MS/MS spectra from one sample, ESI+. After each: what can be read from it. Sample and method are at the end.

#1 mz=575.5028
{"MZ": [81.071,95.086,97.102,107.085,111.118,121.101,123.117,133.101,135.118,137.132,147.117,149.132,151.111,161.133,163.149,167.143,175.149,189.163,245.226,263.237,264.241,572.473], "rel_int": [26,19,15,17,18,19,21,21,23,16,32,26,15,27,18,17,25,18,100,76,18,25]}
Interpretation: Ion formula probably C37H67O4+. Confidence 0.83. Observed at 678 s.
Peak formulas, by exact mass: 81.071 C6H9+; 95.086 C7H11+; 97.102 C7H13+; 111.118 C8H15+; 123.117 C9H15+; 135.118 C10H15+; 137.132 C10H17+; 147.117 C11H15+; 149.132 C11H17+; 161.133 C12H17+; 163.149 C12H19+; 167.143 C11H19O+; 175.149 C13H19+; 245.226 C18H29+; 263.237 C18H31O+

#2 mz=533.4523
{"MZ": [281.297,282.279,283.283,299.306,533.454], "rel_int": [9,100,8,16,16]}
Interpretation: Candidate ion formulas, none certain: C29H61N2O6+ 0.11. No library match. Observed at 681 s.

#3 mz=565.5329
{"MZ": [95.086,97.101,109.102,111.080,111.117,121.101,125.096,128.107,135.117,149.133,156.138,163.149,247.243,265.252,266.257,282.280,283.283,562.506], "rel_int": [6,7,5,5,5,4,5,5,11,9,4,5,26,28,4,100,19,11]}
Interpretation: By mass alone: 163.149 C12H19+, 149.133 C11H17+, 135.117 C10H15+, 97.101 C7H13+, 95.086 C7H11+. Candidate ion formulas, none certain: C35H69N2O3+ 0.12. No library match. Observed at 686 s.

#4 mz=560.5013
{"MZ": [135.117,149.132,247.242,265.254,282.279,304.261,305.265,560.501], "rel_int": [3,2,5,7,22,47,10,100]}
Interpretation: Ion formula probably C34H67NNaO3+. This ion alone may not settle the call. Confidence 0.82. Observed at 687 s.
Peak formulas, by exact mass: 135.117 C10H15+; 149.132 C11H17+; 247.242 C18H31+; 265.254 C18H33O+; 282.279 C18H36NO+; 304.261 C18H35NNaO+; 560.501 C34H67NNaO3+ (precursor)

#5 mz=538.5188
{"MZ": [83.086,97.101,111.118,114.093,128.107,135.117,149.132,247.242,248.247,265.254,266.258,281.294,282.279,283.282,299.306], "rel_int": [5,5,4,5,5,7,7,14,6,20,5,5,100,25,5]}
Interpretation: Ion formula probably C34H68NO3+. Confidence 0.66. Observed at 687 s.
Peak formulas, by exact mass: 83.086 C6H11+; 97.101 C7H13+; 111.118 C8H15+; 114.093 C6H12NO+; 128.107 C7H14NO+; 135.117 C10H15+; 247.242 C18H31+; 265.254 C18H33O+; 282.279 C18H36NO+

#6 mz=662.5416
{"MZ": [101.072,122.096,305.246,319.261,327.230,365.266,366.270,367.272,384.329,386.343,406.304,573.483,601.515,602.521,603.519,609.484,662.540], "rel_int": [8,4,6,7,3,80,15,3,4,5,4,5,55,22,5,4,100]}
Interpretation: Mass differences fit C2H4O2 to 602.521. By mass alone: 101.072 C4H9N2O+. No formula scored well. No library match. Observed at 689 s.

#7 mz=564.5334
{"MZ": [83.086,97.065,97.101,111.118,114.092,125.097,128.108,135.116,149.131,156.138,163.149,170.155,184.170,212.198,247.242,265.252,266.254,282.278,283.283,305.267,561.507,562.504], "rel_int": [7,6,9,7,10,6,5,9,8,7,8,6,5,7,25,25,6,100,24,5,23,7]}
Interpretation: Ion formula probably C36H70NO3+. Observed at 693 s.

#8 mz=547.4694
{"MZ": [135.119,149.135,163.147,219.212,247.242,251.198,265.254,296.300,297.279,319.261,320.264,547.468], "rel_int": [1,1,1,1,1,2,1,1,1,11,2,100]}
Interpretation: Candidate ion formulas, none certain: C30H63N2O6+ 0.13. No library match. Observed at 700 s.

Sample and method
Organism or sample type: Homo sapiens
Acquired on: maXis
Preparation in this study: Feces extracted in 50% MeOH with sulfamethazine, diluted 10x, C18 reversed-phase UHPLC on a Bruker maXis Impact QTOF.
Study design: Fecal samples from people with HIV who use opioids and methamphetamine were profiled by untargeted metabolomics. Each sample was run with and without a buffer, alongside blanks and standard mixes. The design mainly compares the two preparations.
Extract: 50% methanol
Method: C18 RP-UHPLC, Bruker maXis Impact
Clinical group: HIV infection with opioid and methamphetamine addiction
Material: feces
Treatment: no buffer
Study: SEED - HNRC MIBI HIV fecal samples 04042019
